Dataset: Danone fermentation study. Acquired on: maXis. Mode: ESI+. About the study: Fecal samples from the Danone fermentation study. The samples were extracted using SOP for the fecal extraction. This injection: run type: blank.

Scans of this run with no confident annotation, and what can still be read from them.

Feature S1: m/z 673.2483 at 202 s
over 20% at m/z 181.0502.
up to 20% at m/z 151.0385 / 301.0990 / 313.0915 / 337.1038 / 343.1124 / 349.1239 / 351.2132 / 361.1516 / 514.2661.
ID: Likely formula C34H40O14 ([M+H]+, ion C34H41O14+). Class: Tannins. This scan alone may not settle the call. Estimated probability 0.82.
Assigned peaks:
349.1239 C25H17O2+
343.1124 C26H15O+
313.0915 C14H17O8+
301.0990 C24H13+
181.0502 C9H9O4+
151.0385 C8H7O3+

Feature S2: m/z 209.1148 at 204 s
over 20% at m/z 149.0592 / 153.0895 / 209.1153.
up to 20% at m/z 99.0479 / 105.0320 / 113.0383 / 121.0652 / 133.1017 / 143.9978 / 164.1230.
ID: Tentative composition C10H18NaO3+. This scan alone may not settle the call.

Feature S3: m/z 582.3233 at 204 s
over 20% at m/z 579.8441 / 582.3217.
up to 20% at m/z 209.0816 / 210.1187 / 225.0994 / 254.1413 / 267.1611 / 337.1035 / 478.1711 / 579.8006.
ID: Tentative composition C28H49NNaO10+. Another ion of the same compound would help confirm this.

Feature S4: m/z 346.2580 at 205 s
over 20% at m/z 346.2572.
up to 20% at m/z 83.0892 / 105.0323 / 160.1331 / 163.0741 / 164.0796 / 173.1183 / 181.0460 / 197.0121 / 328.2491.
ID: Tentative composition C18H36NO5+. This scan alone may not settle the call.

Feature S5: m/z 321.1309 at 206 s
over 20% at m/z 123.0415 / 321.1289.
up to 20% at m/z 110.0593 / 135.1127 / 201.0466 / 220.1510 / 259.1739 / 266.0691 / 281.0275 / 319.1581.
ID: Tentative composition C15H22NaO6+. This scan alone may not settle the call.

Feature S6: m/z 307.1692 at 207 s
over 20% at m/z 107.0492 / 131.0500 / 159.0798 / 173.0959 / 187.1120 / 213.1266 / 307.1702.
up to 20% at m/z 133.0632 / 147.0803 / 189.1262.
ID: Composition C21H23O2+; not identified further. Estimated probability 0.98.
Assigned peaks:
307.1702 precursor
213.1266 C15H17O+
189.1262 C13H17O+
187.1120 C13H15O+
173.0959 C12H13O+
159.0798 C11H11O+
147.0803 C10H11O+
107.0492 C7H7O+

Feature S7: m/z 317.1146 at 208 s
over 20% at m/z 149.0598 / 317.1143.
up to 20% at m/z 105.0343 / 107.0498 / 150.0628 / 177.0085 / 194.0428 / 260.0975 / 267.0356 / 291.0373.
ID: Likely formula C15H21ClO5 ([M+H]+, ion C15H22ClO5+). This scan alone may not settle the call. Estimated probability 0.79.
Assigned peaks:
317.1143 precursor
149.0598 C9H9O2+
107.0498 C7H7O+
105.0343 C7H5O+
Ranked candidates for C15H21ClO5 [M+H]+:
2-[2-[2-(2-chloroethoxy)ethoxy]ethoxy]ethyl benzoate, O=C(OCCOCCOCCOCCCl)c1ccccc1 (in silico), p=0.10
not listed, p=0.90

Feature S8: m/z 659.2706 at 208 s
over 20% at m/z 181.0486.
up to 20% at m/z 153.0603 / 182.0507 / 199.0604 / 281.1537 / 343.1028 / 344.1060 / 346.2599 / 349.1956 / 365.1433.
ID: Tentative composition C34H43O13+. Estimated probability 0.59.
Assigned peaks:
365.1433 C15H25O10+
349.1956 C27H25+
343.1028 C15H19O9+
281.1537 C19H21O2+
199.0604 C9H11O5+
181.0486 C9H9O4+

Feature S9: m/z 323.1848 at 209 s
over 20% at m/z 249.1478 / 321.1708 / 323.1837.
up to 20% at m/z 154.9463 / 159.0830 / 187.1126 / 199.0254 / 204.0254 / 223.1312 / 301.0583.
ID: No annotation.

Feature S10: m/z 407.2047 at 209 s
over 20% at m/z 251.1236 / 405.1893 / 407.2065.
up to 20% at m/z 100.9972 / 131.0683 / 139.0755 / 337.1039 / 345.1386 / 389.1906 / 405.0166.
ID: No annotation.

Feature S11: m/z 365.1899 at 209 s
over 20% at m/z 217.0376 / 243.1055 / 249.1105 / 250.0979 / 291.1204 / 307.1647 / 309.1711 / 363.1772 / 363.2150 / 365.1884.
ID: Unknown.

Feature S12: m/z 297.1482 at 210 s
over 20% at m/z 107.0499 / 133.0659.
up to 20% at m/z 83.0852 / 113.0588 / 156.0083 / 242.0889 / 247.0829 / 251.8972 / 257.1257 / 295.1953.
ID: Composition C19H21O3+; not identified further.

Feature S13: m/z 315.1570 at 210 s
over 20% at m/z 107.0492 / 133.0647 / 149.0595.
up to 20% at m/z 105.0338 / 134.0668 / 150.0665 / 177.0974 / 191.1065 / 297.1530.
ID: [M+H]+ of C19H22O4; probably Platyphyllonol, O=C(CCc1ccc(O)cc1)CC(O)CCc1ccc(O)cc1 or a near isomer. Class: Diarylheptanoids. Estimated probability 0.83.
Assigned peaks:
191.1065 C12H15O2+
149.0595 C9H9O2+
133.0647 C9H9O+
107.0492 C7H7O+
105.0338 C7H5O+
Ranked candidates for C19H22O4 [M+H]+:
Platyphyllonol, O=C(CCc1ccc(O)cc1)CC(O)CCc1ccc(O)cc1, p=0.36
not listed, p=0.64

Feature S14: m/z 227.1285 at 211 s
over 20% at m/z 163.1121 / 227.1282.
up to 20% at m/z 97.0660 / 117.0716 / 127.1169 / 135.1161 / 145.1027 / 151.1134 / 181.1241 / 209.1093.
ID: Tentative composition C12H19O4+.

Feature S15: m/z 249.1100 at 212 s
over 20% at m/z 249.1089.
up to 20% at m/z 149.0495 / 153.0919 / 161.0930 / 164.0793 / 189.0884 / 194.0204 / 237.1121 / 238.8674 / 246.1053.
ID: Tentative composition C12H18NaO4+. This scan alone may not settle the call.

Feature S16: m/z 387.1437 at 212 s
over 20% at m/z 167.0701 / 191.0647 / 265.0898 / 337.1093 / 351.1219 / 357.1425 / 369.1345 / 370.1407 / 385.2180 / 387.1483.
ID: Likely formula C21H22O7 ([M+H]+, ion C21H23O7+). Much of the strong signal is not assigned to this ion.

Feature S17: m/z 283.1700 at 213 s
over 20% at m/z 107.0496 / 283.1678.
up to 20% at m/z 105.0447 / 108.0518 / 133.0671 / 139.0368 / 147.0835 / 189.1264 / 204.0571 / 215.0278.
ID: Composition C19H23O2+; not identified further. This scan alone may not settle the call. Estimated probability 0.95.
Assigned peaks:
283.1678 precursor
189.1264 C13H17O+
107.0496 C7H7O+

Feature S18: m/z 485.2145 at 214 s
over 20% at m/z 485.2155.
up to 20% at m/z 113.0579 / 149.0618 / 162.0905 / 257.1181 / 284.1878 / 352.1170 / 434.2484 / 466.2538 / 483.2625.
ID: Tentative composition C25H34NaO8+. This scan alone may not settle the call.

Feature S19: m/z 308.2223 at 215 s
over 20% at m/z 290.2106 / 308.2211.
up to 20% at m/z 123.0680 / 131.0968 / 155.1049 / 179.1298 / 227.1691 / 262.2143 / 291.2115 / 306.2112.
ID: Likely formula C18H29NO3 ([M+H]+, ion C18H30NO3+).

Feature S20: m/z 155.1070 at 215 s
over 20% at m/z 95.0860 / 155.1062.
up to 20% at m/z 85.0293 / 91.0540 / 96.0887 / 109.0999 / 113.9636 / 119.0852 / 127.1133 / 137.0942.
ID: Composition C9H15O2+; not identified further. This scan alone may not settle the call.

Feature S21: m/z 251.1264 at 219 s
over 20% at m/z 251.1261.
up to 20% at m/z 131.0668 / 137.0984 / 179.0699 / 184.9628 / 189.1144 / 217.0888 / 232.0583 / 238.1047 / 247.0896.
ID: Tentative composition C12H20NaO4+. This scan alone may not settle the call.

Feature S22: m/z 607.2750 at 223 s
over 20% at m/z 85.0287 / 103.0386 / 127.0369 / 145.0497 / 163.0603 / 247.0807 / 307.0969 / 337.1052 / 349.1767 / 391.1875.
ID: Likely formula C31H42O12 ([M+H]+, ion C31H43O12+). This scan alone may not settle the call. Estimated probability 0.84.
Assigned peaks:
307.0969 C19H15O4+
247.0807 C10H15O7+
163.0603 C6H11O5+
145.0497 C6H9O4+
103.0386 C4H7O3+
85.0287 C4H5O2+
Ranked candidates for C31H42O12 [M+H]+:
CC(O)(CC(=O)O)CC(=O)OCC1OC(OC(CCCCc2ccc(O)cc2)CCc2ccc(O)cc2)C(O)C(O)C1O (in silico), p=0.11
not listed, p=0.89

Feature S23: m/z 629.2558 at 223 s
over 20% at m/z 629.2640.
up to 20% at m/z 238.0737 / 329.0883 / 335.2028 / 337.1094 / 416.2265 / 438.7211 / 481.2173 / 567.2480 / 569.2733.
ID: Unknown.

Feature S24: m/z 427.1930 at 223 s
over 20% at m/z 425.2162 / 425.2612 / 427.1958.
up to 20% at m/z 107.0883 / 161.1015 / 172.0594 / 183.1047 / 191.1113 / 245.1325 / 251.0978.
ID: Tentative composition C19H32NaO9+. Another ion of the same compound would help confirm this.

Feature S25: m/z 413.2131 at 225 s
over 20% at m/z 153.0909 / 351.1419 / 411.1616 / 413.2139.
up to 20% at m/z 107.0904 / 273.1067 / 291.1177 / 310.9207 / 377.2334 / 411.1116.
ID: Tentative composition C19H34NaO8+. Another ion of the same compound would help confirm this. Much of the strong signal is not assigned to this ion.

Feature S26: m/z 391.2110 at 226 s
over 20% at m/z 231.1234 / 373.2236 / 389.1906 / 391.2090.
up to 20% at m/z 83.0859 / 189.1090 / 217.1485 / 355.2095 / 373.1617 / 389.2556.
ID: Tentative composition C22H31O6+.

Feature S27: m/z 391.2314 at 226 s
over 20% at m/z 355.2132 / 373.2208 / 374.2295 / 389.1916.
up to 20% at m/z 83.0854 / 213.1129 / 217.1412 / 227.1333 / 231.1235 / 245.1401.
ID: Tentative composition C20H31N4O4+. This scan alone may not settle the call. Estimated probability 0.71.
Assigned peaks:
374.2295 C20H30N4O3+•
373.2208 C20H29N4O3+
355.2132 C20H27N4O2+
245.1401 C13H17N4O+
231.1235 C12H15N4O+
83.0854 C6H11+

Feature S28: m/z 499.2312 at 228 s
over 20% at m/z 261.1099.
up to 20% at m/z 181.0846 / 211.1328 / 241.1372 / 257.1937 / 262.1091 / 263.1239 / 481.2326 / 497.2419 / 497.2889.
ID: Tentative composition C26H36NaO8+. Estimated probability 0.54.
Assigned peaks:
263.1239 C13H20NaO4+
261.1099 C13H18NaO4+
211.1328 C12H19O3+

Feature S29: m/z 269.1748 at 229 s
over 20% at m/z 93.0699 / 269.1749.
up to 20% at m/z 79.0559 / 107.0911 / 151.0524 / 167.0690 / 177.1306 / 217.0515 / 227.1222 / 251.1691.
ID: Composition C15H25O4+; not identified further.

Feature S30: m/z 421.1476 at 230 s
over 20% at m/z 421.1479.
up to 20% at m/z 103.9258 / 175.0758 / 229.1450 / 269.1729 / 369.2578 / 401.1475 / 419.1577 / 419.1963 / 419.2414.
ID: Tentative composition C20H22N4NaO5+. Another ion of the same compound would help confirm this.

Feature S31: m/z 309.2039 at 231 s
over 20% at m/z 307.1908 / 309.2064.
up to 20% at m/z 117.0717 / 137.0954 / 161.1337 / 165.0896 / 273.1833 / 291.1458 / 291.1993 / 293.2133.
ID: Tentative composition C18H29O4+. This scan alone may not settle the call.

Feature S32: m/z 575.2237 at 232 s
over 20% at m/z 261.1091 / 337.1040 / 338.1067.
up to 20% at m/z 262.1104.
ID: Tentative composition C31H36NaO9+. Estimated probability 0.60.
Assigned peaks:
337.1040 C18H18NaO5+
261.1091 C13H18NaO4+

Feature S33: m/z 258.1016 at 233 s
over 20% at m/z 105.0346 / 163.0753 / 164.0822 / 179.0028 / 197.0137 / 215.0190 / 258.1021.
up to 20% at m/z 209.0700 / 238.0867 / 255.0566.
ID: Probably not a sample metabolite as such: calcium adduct ion, CaC10H20NO4+. Estimated probability 0.52.

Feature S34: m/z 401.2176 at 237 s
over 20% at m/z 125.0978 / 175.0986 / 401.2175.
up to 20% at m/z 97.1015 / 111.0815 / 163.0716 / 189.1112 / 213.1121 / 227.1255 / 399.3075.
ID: Tentative composition C20H33O8+. This scan alone may not settle the call.
